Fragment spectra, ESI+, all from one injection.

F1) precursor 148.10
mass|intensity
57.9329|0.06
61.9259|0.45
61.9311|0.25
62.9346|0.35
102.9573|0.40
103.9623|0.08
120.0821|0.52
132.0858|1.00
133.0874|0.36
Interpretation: Likely inorganic or metal-containing ion. This scan alone may not settle the call. It comes off at 12.8 min.

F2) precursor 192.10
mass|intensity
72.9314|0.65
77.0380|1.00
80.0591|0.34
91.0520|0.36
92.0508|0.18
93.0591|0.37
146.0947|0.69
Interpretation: Likely inorganic or metal-containing ion. This scan alone may not settle the call. It comes off at 12.9 min.

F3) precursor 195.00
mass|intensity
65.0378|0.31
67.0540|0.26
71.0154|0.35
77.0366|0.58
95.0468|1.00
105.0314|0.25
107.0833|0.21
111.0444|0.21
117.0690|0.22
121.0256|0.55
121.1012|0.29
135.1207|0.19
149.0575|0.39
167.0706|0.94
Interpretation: Formula: undetermined. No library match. It comes off at 12.8 min.

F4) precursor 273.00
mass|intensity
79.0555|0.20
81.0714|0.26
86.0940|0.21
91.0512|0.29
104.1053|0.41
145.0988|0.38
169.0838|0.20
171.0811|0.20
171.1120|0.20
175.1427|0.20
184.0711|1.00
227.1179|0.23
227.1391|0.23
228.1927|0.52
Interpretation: Likely inorganic or metal-containing ion. This scan alone may not settle the call. It comes off at 12.8 min.

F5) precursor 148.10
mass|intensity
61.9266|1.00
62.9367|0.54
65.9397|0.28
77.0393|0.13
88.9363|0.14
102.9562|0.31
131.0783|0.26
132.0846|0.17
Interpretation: Likely inorganic or metal-containing ion. It comes off at 12.9 min.

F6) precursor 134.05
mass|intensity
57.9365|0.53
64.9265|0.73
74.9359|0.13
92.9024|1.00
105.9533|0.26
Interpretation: Likely inorganic or metal-containing ion. It comes off at 12.9 min.

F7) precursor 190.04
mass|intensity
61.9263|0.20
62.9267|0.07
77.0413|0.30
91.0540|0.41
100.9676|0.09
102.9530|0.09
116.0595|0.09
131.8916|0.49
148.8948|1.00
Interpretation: Likely inorganic or metal-containing ion. This scan alone may not settle the call. It comes off at 12.8 min.

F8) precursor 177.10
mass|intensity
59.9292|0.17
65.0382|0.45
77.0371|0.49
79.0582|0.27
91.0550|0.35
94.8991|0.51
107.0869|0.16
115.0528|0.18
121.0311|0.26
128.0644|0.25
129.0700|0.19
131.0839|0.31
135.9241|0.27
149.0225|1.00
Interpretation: By mass alone: 65.0382 C5H5+. Formula: undetermined. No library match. It comes off at 12.9 min.

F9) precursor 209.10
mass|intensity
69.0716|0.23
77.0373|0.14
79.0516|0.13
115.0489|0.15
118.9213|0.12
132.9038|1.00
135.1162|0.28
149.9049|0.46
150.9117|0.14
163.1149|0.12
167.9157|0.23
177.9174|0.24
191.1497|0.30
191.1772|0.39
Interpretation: Likely inorganic or metal-containing ion. This scan alone may not settle the call. It comes off at 12.9 min.

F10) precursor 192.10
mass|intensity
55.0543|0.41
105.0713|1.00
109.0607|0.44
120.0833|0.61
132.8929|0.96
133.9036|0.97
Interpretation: Likely inorganic or metal-containing ion. This scan alone may not settle the call. It comes off at 12.8 min.

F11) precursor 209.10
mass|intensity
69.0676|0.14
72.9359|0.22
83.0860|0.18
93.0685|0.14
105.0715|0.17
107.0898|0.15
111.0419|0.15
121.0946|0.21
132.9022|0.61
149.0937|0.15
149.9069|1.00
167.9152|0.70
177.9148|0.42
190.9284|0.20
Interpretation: Likely inorganic or metal-containing ion. This scan alone may not settle the call. It comes off at 12.8 min.

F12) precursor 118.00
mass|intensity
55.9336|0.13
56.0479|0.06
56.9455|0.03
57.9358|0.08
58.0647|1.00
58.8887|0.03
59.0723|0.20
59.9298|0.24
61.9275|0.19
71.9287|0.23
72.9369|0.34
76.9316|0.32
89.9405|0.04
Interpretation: Likely inorganic or metal-containing ion. This scan alone may not settle the call. It comes off at 12.8 min.

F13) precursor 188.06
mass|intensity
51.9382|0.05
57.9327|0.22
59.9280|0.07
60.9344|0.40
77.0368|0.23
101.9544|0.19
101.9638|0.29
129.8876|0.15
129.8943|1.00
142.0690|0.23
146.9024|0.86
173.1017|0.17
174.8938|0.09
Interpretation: Likely inorganic or metal-containing ion. This scan alone may not settle the call. It comes off at 12.9 min.

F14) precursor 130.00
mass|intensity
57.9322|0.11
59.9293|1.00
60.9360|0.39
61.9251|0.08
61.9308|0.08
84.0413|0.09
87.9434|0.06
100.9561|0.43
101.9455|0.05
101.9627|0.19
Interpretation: Likely inorganic or metal-containing ion. It comes off at 12.9 min.

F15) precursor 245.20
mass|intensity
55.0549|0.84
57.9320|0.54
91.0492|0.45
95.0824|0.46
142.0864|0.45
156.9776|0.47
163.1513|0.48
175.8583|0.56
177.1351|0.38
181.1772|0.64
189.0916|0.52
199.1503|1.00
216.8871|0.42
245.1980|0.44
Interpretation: Likely inorganic or metal-containing ion. This scan alone may not settle the call. It comes off at 12.8 min.

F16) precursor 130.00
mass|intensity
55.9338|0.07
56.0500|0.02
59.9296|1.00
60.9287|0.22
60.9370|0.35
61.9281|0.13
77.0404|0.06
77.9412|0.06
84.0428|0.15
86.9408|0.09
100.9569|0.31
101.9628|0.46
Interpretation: Likely inorganic or metal-containing ion. It comes off at 12.8 min.

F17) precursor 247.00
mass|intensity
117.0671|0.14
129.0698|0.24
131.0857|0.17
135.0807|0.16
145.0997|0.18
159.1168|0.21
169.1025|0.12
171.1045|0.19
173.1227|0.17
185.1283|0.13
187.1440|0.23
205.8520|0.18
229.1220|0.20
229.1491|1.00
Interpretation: Formula: undetermined. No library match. It comes off at 12.8 min.

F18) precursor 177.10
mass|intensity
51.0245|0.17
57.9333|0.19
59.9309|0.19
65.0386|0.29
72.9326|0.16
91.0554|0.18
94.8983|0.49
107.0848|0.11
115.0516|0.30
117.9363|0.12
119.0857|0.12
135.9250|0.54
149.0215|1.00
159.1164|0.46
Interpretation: Likely inorganic or metal-containing ion. This scan alone may not settle the call. It comes off at 12.8 min.

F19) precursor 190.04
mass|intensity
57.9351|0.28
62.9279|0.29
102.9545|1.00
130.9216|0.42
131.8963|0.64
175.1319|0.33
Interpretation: Likely inorganic or metal-containing ion. This scan alone may not settle the call. It comes off at 12.9 min.

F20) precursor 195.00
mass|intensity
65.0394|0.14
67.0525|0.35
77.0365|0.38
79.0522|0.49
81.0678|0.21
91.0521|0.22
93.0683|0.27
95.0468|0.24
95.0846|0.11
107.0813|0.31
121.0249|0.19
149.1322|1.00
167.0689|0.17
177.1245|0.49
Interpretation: Formula: undetermined. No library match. It comes off at 12.9 min.

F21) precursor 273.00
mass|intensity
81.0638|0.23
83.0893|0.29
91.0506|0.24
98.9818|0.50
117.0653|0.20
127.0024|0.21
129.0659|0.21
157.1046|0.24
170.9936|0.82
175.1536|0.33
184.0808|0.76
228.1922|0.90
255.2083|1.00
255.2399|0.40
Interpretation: Likely inorganic or metal-containing ion. This scan alone may not settle the call. It comes off at 12.9 min.

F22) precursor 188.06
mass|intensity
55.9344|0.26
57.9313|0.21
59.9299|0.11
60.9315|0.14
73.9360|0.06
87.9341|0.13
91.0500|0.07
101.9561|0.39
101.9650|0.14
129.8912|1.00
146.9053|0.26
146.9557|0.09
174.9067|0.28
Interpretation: Likely inorganic or metal-containing ion. It comes off at 12.8 min.

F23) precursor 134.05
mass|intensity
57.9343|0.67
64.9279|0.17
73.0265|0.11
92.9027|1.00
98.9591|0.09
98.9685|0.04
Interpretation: Likely inorganic or metal-containing ion. It comes off at 12.8 min.

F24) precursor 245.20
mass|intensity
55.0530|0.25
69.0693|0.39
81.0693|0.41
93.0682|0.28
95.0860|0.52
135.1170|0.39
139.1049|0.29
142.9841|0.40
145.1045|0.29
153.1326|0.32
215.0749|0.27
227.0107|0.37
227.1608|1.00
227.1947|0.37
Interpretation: Likely inorganic or metal-containing ion. This scan alone may not settle the call. The spectrum may be mixed. It comes off at 12.9 min.

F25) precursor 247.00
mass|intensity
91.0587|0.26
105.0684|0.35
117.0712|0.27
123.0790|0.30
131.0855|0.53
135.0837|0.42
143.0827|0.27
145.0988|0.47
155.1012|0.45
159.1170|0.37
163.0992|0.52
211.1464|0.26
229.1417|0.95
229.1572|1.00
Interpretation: Formula: undetermined. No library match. It comes off at 12.9 min.

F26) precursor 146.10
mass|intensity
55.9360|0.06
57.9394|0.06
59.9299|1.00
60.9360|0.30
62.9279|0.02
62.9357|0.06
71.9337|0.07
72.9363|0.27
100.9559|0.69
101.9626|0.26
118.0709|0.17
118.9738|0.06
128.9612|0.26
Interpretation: Likely inorganic or metal-containing ion. It comes off at 12.9 min.

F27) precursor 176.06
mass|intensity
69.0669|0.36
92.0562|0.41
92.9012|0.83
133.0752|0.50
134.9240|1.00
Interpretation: Likely inorganic or metal-containing ion. This scan alone may not settle the call. It comes off at 12.8 min.

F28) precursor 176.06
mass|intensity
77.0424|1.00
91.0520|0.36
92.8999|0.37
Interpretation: Likely inorganic or metal-containing ion. This scan alone may not settle the call. It comes off at 12.9 min.

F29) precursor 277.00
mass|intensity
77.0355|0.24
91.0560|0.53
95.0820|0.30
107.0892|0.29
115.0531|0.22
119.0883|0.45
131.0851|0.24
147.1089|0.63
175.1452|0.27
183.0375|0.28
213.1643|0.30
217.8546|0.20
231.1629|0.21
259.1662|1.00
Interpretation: Formula: undetermined. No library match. It comes off at 12.8 min.

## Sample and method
Sample origin: Mus musculus
Instrument: ABI Sciex 5600 TripleTOF
Preparation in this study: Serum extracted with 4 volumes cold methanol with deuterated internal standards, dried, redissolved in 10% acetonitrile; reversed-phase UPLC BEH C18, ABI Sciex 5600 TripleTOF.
Genotype: wild type
Material: serum
Treatment: none (chow diet)
This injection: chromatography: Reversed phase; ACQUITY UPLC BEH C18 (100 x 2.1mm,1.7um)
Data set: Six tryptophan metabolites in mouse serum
